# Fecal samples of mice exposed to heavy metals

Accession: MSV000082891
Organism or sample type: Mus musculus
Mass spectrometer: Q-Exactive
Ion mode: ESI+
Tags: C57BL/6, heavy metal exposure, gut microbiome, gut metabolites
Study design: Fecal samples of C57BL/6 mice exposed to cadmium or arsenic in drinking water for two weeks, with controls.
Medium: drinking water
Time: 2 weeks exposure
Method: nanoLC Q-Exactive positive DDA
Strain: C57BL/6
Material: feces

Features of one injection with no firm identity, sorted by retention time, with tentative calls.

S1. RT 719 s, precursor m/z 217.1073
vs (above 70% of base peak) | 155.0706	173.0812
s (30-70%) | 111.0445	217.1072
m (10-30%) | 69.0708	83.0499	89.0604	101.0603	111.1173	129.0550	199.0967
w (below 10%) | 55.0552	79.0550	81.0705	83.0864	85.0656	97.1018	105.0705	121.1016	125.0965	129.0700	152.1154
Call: Assigned ions: 173.0812 C8H13O4+, 155.0706 C8H11O3+, 111.0445 C6H7O2+. C10H17O5+; most likely C10H16O5 as [M+H]+. No structure assigned.
Chance of each structure: 29% Lactone G (AA-DEG), O=C1CCCCC(=O)OCCOCCO1 as [M+H]+; 5% bis(2-hydroxyethyl) hexanedioate, O=C(CCCCC(=O)OCCO)OCCO as [M+H-H2O]+; 66% something else

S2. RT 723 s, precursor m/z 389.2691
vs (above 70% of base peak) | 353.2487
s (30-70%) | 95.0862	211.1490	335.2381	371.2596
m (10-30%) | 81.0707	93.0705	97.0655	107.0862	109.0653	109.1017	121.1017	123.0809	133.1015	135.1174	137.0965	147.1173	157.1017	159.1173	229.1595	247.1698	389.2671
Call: Peaks explained: 371.2596 C24H35O3+, 353.2487 C24H33O2+. Likely CC(CCC(=O)O)C1CCC2C3C(O)C(O)C4CC(O)CCC4(C)C3CC(O)C12C or a close isomer (C24H40O6, [M+H-2H2O]+). Likely class: Steroids and steroid derivatives.
Chance of each structure: 11% 3beta,7alpha,12alpha-Trihydroxychol-5-en-24-oic Acid, CC(CCC(=O)O)C1CCC2C3C(O)C=C4CC(O)CCC4(C)C3CC(O)C12C as [M+H-H2O]+; 5% CC(CCC(=O)O)C1CCC2C3C(O)C(O)C4CC(O)CCC4(C)C3CC(O)C12C as [M+H-2H2O]+; 4% CC(CCC(=O)O)C1CCC2C3C(=O)C(O)C4CC(O)CCC4(C)C3CCC12C as [M+H-H2O]+; 80% something else

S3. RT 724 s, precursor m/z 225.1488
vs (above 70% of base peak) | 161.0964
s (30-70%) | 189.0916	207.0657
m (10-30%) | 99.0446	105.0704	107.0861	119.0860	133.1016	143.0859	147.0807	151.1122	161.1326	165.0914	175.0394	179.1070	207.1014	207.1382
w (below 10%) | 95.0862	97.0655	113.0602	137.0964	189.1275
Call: Fragment formulas: 161.0964 C11H13O+, 147.0807 C10H11O+, 99.0446 C5H7O2+. C13H21O3+; most likely C13H20O3 as [M+H]+. No structure assigned.

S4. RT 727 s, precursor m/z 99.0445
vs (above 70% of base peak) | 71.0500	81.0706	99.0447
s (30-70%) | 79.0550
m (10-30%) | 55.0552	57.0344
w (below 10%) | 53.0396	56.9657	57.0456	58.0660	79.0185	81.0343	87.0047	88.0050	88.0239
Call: Fragments: 81.0343 C5H5O+, 71.0500 C4H7O+, 57.0344 C3H5O+, 55.0552 C4H7+, 53.0396 C4H5+. Tentative composition C5H7O2+.

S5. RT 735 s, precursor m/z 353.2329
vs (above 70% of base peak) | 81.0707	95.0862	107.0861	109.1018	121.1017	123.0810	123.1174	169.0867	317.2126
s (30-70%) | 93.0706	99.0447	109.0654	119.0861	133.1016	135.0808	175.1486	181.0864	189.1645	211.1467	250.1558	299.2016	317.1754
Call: Peaks explained: 317.2126 C20H29O3+, 81.0707 C6H9+. C20H33O5+; most likely C20H32O5 as [M+H]+. No structure assigned.

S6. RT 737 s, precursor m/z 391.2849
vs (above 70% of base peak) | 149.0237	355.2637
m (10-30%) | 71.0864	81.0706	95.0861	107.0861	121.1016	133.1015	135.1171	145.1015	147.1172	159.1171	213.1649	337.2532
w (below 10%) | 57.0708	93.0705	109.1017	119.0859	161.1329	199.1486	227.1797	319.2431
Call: Main product ions: 355.2637 C24H35O2+, 337.2532 C24H33O+, 213.1649 C16H21+, 159.1171 C12H15+, 149.0237 C8H5O3+, 71.0864 C5H11+. Likely 12-Ketolithocholic acid, CC(CCC(=O)O)C1CCC2C3CCC4CC(O)CCC4(C)C3CC(=O)C12C or a close isomer (C24H38O4, [M+H]+). Likely class: Steroids and steroid derivatives.
Chance of each structure for C24H38O4 [M+H]+: 28% 12-Ketolithocholic acid, CC(CCC(=O)O)C1CCC2C3CCC4CC(O)CCC4(C)C3CC(=O)C12C; 12% 3beta-Hydroxy-11-oxo-5beta-cholan-24-oic Acid, CC(CCC(=O)O)C1CCC2C3CCC4CC(O)CCC4(C)C3C(=O)CC12C; 6% 3alpha,7beta-Dihydroxy-5beta-chol-22-en-24-oic Acid, CC(C=CC(=O)O)C1CCC2C3C(O)CC4CC(O)CCC4(C)C3CCC12C; 5% 7beta-Hydroxy-12-oxo-5beta-cholan-24-oic Acid, CC(CCC(=O)O)C1CCC2C3C(O)CC4CCCCC4(C)C3CC(=O)C12C; 49% something else

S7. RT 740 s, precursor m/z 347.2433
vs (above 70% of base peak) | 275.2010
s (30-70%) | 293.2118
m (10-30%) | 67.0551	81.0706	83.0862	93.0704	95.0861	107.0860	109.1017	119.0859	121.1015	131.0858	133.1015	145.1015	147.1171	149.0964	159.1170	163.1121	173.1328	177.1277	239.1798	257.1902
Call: Main product ions: 293.2118 C18H29O3+, 275.2010 C18H27O2+. C18H35O6+; most likely C18H34O6 as [M+H]+. No structure assigned. Likely class: Fatty Acyls.
Chance of each structure for C18H34O6 [M+H]+: 30% Phloionic acid, O=C(O)CCCCCCCC(O)C(O)CCCCCCCC(=O)O; 70% something else

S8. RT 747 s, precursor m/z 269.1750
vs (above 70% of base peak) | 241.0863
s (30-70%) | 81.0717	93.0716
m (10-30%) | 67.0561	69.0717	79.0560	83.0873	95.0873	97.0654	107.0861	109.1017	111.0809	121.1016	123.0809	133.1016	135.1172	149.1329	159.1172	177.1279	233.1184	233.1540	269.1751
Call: Fragment formulas: 159.1172 C12H15+, 149.1329 C11H17+, 133.1016 C10H13+, 121.1016 C9H13+, 107.0861 C8H11+, 97.0654 C6H9O+. Ion formula C15H25O4+; adduct and structure open. Much of the strong signal is not assigned to this ion.

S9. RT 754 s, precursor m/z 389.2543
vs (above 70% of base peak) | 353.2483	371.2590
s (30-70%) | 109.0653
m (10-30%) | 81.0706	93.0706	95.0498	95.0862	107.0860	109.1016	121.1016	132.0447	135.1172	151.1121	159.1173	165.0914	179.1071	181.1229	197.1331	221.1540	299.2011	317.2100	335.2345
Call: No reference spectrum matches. No formula scored well. Low-mass fragments fit 159.1173 C12H15+, 109.0653 C7H9O+, 107.0860 C8H11+, 95.0862 C7H11+, 95.0498 C6H7O+.

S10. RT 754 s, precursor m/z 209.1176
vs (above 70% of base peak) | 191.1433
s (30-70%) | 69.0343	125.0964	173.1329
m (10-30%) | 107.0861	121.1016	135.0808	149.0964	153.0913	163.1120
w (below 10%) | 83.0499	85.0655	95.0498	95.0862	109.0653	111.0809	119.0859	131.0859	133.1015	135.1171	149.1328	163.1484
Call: Ion formula C12H17O3+; adduct and structure open.

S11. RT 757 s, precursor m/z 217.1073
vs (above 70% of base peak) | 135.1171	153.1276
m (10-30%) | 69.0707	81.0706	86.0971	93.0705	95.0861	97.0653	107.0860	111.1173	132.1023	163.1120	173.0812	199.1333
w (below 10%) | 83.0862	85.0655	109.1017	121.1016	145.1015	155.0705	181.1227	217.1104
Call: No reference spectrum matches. No formula scored well. Low-mass fragments fit 107.0860 C8H11+, 97.0653 C6H9O+, 95.0861 C7H11+, 86.0971 C5H12N+, 69.0707 C5H9+. Possible markers: 86.0971 (leucine or isoleucine immonium).

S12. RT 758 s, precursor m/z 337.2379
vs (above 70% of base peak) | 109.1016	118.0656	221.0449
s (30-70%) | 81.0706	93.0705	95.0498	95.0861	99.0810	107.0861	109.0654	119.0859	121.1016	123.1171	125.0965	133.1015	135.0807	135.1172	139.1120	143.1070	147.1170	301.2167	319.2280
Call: Peaks explained: 301.2167 C20H29O2+, 143.1070 C8H15O2+, 121.1016 C9H13+, 109.1016 C8H13+, 107.0861 C8H11+, 95.0861 C7H11+. C20H33O4+; most likely C20H32O4 as [M+H]+. No structure assigned.
Chance of each structure for C20H32O4 [M+H]+: 21% Mucorinic acid B, CC(=CCCC(C)=CC(=O)O)CC=CC1(C)CCC(C(C)(C)O)O1; 79% something else

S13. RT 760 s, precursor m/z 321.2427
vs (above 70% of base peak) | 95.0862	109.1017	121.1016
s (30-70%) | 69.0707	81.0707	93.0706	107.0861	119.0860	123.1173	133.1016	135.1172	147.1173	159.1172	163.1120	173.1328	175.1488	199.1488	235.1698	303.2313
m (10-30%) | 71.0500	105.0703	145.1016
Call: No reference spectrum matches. No formula scored well. Low-mass fragments fit 121.1016 C9H13+, 109.1017 C8H13+, 107.0861 C8H11+, 95.0862 C7H11+, 81.0707 C6H9+.

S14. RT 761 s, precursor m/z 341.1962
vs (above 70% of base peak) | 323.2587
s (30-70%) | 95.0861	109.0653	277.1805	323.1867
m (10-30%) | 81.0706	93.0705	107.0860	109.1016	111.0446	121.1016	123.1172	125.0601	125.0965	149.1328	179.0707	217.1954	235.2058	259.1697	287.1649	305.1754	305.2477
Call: Assigned ions: 323.1867 C18H27O5+, 277.1805 C17H25O3+, 109.0653 C7H9O+, 95.0861 C7H11+. Tentative composition C18H29O6+.

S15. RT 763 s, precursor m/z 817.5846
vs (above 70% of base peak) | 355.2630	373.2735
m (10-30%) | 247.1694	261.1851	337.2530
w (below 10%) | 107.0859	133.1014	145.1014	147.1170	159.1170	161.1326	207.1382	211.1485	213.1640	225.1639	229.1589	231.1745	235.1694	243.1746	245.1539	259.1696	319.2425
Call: Peaks explained: 337.2530 C24H33O+, 261.1851 C17H25O2+, 247.1694 C16H23O2+. Ion formula C48H81O10+; adduct and structure open.

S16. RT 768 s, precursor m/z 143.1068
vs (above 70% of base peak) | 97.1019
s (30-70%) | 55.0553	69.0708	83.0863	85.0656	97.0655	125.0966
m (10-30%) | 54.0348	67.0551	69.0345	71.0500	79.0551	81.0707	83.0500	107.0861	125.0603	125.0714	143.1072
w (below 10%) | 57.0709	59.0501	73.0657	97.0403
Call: Fragment formulas: 97.1019 C7H13+, 83.0863 C6H11+. C8H15O2+; most likely C8H14O2 as [M+H]+. No structure assigned.

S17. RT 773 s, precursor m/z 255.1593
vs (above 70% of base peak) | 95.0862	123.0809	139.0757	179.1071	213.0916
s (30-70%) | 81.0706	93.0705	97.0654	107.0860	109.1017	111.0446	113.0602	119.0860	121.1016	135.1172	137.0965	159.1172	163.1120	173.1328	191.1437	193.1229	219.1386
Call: Main product ions: 179.1071 C11H15O2+, 139.0757 C8H11O2+, 137.0965 C9H13O+, 123.0809 C8H11O+, 121.1016 C9H13+, 95.0862 C7H11+. Ion formula C14H23O4+; adduct and structure open.

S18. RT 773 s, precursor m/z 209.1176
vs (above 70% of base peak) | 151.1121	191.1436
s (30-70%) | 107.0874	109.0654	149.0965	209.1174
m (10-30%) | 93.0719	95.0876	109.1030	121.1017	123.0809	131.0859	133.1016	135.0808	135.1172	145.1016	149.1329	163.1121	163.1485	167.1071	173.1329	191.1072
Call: Fragments: 191.1072 C12H15O2+, 151.1121 C10H15O+, 149.0965 C10H13O+, 131.0859 C10H11+, 121.1017 C9H13+, 109.0654 C7H9O+. Ion formula C12H17O3+; adduct and structure open.

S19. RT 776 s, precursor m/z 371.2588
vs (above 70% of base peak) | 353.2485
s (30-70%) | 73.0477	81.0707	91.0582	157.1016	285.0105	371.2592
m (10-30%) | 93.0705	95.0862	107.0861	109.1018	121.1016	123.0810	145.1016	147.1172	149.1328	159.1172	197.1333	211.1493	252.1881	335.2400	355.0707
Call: Fragment formulas: 353.2485 C24H33O2+, 157.1016 C12H13+, 81.0707 C6H9+. C24H35O3+; most likely C24H38O5 as [M+H-2H2O]+. No structure assigned. Likely class: Steroids and steroid derivatives.

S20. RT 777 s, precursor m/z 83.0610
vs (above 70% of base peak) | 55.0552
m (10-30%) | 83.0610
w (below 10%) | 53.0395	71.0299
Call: C4H7N2+; most likely C4H6N2 as [M+H]+. No structure assigned.

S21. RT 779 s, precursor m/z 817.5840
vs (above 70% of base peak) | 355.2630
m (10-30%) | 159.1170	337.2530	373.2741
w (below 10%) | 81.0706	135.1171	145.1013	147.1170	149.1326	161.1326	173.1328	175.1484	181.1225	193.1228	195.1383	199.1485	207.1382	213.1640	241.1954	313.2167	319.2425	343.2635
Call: Fragment formulas: 373.2741 C24H37O3+, 337.2530 C24H33O+, 159.1170 C12H15+. Ion formula C48H81O10+; adduct and structure open.

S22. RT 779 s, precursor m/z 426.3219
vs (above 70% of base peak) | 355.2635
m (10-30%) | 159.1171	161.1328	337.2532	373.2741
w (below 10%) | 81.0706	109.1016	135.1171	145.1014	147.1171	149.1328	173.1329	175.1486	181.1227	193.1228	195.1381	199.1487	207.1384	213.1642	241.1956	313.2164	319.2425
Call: Likely Muricholic acid, CC(CCC(=O)O)C1CCC2C3C(O)C(O)C4CC(O)CCC4(C)C3CCC12C (C24H40O5, [M+NH4]+). Likely class: Steroids and steroid derivatives.
Chance of each structure for C24H40O5 [M+NH4]+: 73% Muricholic acid, CC(CCC(=O)O)C1CCC2C3C(O)C(O)C4CC(O)CCC4(C)C3CCC12C; 5% CC(CCC(=O)O)C1CCC2C3C(O)CC4CC(O)CCC4(C)C3C(O)CC12C; 22% something else
